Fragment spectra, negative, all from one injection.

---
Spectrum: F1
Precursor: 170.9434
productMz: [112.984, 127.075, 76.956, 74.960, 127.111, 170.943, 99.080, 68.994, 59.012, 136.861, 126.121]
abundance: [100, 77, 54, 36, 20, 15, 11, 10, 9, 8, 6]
Reads as inorganic or metal-containing ion. Confidence 0.80. The spectrum may be mixed. Elutes at 29.6 min. CE 21.5.

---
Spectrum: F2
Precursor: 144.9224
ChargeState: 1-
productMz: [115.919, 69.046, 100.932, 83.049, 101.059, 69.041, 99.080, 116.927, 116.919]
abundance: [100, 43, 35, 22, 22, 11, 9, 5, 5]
Reads as inorganic or metal-containing ion. Confidence 0.80. Elutes at 29.6 min. CE 21.5.

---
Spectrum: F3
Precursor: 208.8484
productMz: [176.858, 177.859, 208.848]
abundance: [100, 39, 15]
Reads as inorganic or metal-containing ion. Confidence 0.80. Elutes at 29.6 min. CE 21.5.

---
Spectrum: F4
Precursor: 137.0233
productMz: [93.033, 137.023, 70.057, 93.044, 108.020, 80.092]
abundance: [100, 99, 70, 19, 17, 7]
Losses from the precursor: CO2 to 93.033. Elutes at 29.7 min. CE 21.5.

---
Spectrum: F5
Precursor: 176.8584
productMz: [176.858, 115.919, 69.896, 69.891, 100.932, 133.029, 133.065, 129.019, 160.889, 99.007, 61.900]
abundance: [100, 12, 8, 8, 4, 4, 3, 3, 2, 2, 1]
Reads as inorganic or metal-containing ion. Confidence 0.80. Elutes at 29.7 min. CE 21.5.

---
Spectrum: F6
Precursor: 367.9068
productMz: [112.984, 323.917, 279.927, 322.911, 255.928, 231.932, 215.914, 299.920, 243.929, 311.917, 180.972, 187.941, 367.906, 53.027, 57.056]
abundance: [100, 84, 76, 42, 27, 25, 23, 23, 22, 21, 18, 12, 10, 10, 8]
Reads as inorganic or metal-containing ion. Confidence 0.80. Elutes at 29.7 min. CE 21.5.

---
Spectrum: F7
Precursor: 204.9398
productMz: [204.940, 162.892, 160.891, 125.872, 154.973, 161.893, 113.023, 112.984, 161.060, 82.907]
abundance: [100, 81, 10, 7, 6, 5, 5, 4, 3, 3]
Reads as inorganic or metal-containing ion. A better scan would help confirm this. Confidence 0.78. Elutes at 29.7 min. CE 21.5.

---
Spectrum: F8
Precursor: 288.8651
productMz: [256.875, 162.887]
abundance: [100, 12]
Reads as inorganic or metal-containing ion. Confidence 0.65. Elutes at 29.7 min. CE 21.5.

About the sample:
Organism: Solanum lycopersicum
Instrument: Thermo Q Exactive Plus Orbitrap
Preparation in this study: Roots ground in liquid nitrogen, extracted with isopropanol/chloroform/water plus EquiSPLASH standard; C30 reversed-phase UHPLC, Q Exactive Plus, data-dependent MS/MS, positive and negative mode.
Sample: material: roots; extract: isopropanol/chloroform/methanol lipid extraction; treatment: control (no waterlogging); strain: Moneymaker; method: C30 reversed phase, negative mode
Dataset: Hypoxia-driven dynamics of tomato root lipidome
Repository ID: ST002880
